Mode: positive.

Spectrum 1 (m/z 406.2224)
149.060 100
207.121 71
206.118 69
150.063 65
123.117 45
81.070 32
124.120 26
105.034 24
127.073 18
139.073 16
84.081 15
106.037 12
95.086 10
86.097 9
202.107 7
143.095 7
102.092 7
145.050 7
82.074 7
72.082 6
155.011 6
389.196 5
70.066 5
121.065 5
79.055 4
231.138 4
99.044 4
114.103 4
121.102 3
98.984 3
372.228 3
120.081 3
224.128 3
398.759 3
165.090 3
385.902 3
Best ion formula, uncertain: C22H32NO6+. (p = 0.60). RT = 8.5 min.
Peak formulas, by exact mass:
  m/z 70.066 C4H8N+
  m/z 72.082 C4H10N+
  m/z 79.055 C6H7+
  m/z 81.070 C6H9+
  m/z 84.081 C5H10N+
  m/z 86.097 C5H12N+
  m/z 95.086 C7H11+
  m/z 99.044 C5H7O2+
  m/z 102.092 C5H12NO+
  m/z 105.034 C7H5O+
  m/z 121.065 C8H9O+
  m/z 123.117 C9H15+
  m/z 145.050 C6H9O4+
  m/z 149.060 C9H9O2+
  m/z 202.107 C9H16NO4+
  m/z 206.118 C12H16NO2+
  m/z 231.138 C15H19O2+ loss of C7H13NO4
  m/z 389.196 C22H29O6+ loss of NH3

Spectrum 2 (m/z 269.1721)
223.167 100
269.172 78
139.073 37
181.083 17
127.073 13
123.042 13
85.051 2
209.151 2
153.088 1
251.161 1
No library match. Formula: undetermined. Losses from the precursor: CH2O2 to 223.167. RT = 8.5 min

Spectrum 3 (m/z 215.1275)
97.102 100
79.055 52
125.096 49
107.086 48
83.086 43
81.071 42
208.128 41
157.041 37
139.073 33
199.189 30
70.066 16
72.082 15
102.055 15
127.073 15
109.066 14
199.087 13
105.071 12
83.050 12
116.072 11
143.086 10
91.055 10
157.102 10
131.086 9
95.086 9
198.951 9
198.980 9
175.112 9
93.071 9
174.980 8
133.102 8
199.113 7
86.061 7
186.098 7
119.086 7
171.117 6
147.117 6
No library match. Formula: undetermined. Losses from the precursor: C5H8O4 to 83.086. Small ions: 147.117 C11H15+, 125.096 C8H13O+, 107.086 C8H11+, 97.102 C7H13+, 95.086 C7H11+, 93.071 C7H9+, 83.086 C6H11+, 81.071 C6H9+, 79.055 C6H7+, 70.066 C4H8N+. RT = 8.5 min

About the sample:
Study organism: Streptomyces
Instrument: Q Exactive
Run details: extract: methanol
Study: Comparative genomics metabolomics analysis of Streptomyces species
